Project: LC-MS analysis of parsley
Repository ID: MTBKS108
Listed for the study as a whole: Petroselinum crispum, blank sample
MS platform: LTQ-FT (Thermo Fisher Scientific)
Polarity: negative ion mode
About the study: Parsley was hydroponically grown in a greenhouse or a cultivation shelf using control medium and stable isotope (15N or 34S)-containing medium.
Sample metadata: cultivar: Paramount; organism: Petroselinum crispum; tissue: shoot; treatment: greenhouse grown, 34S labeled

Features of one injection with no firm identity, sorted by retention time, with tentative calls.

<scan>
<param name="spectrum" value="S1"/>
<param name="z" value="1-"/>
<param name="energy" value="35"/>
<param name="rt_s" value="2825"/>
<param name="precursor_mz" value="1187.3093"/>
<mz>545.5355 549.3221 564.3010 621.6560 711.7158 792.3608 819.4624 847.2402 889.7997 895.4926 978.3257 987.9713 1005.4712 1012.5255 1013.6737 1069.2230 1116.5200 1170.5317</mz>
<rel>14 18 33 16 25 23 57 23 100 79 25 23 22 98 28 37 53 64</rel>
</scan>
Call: Tentative composition C54H59O30-. Much of the strong signal is not assigned to this ion.

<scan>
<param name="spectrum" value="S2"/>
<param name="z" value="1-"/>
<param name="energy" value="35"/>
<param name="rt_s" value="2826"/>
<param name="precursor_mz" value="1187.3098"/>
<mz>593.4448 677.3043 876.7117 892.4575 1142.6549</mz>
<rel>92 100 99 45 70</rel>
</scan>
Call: The ion is C54H59O30-. Much of the strong signal is not assigned to this ion.

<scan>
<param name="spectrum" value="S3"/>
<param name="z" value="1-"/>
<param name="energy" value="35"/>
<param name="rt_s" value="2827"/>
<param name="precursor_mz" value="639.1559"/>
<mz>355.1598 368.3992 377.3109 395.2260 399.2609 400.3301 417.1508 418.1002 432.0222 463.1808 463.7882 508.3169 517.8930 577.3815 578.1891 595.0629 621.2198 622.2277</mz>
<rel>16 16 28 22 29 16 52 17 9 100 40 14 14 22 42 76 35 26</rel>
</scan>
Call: Tentative composition C28H31O17-. This scan alone may not settle the call. Much of the strong signal is not assigned to this ion.

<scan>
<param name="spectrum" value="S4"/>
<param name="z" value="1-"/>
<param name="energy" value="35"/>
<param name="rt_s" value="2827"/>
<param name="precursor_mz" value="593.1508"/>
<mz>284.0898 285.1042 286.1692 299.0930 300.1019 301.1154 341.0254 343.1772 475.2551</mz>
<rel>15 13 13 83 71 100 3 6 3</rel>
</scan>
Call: Tentative composition C27H29O15-. This scan alone may not settle the call.

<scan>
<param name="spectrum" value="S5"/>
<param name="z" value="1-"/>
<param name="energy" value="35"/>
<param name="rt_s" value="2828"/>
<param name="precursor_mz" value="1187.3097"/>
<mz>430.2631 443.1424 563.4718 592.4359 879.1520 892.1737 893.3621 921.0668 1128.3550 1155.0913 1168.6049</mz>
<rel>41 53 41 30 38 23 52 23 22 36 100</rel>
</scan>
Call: Tentative composition C54H59O30-. Much of the strong signal is not assigned to this ion.

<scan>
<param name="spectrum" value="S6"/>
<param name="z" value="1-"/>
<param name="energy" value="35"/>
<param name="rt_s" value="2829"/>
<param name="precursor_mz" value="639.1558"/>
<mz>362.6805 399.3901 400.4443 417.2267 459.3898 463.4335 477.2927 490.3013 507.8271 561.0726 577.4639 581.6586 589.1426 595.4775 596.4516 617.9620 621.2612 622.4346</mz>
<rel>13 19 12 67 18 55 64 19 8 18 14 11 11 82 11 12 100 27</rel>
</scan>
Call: Tentative composition C28H31O17-. Much of the strong signal is not assigned to this ion.

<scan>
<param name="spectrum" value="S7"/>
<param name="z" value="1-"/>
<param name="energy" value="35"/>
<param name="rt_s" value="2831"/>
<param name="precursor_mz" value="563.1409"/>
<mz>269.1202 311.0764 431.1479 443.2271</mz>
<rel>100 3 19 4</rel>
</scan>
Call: The ion is C26H27O14-. This scan alone may not settle the call.

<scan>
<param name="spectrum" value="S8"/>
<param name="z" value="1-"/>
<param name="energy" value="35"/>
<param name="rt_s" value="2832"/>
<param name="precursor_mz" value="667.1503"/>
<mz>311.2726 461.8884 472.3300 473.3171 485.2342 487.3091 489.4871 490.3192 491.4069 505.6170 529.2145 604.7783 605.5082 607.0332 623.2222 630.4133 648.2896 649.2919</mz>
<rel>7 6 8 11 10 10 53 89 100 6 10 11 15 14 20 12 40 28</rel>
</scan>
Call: Tentative composition C29H31O18-. Another ion of the same compound would help confirm this. Much of the strong signal is not assigned to this ion.

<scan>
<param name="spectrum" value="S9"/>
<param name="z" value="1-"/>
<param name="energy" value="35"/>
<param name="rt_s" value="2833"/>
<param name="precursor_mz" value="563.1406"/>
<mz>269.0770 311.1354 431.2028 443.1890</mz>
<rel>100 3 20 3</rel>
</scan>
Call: The ion is C26H27O14-. This scan alone may not settle the call. Much of the strong signal is not assigned to this ion.

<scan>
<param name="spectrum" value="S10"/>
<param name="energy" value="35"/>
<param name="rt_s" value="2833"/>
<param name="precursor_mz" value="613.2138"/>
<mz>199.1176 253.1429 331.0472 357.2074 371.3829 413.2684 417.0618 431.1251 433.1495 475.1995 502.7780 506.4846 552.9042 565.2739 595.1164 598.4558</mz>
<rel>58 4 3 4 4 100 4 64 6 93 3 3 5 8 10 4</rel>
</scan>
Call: Tentative composition C28H37O15-. Estimated probability 0.57.
Fragment ions: m/z 357.2074 C22H29O4-; m/z 433.1495 C22H25O9-; m/z 475.1995 C25H31O9-

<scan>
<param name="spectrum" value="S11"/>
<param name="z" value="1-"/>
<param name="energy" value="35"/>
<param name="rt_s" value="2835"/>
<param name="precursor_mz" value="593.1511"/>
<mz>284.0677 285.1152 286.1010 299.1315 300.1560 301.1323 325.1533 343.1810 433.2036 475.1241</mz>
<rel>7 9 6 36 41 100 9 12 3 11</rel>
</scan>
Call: Tentative composition C27H29O15-. This scan alone may not settle the call.

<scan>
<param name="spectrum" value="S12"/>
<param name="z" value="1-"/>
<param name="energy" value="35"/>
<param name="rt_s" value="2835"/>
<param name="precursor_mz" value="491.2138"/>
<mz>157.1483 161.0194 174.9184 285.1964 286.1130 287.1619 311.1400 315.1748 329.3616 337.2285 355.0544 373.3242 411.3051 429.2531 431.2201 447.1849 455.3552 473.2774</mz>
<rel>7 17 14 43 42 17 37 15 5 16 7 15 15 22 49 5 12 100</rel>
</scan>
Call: Tentative composition C22H35O12-. This scan alone may not settle the call. Much of the strong signal is not assigned to this ion.

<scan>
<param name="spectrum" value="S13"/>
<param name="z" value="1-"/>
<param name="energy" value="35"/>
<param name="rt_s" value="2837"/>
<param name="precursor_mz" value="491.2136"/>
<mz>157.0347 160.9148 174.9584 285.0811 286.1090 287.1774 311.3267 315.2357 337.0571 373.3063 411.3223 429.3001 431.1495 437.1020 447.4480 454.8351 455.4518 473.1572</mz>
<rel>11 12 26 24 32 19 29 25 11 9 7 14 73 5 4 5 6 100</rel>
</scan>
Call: Tentative composition C22H35O12-. This scan alone may not settle the call. Much of the strong signal is not assigned to this ion.

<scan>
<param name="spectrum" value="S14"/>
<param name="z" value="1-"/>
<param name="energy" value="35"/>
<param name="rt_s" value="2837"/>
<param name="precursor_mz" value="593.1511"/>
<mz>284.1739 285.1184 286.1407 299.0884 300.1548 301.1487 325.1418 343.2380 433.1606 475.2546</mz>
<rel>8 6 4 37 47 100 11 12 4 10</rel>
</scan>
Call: Tentative composition C27H29O15-. This scan alone may not settle the call.

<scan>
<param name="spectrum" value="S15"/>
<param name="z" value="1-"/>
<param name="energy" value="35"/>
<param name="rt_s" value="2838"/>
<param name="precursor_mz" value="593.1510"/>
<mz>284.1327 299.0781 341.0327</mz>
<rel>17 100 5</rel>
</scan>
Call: Tentative composition C27H29O15-. This scan alone may not settle the call. Estimated probability 0.90.
Fragment ions: m/z 299.0781 C13H15O8-
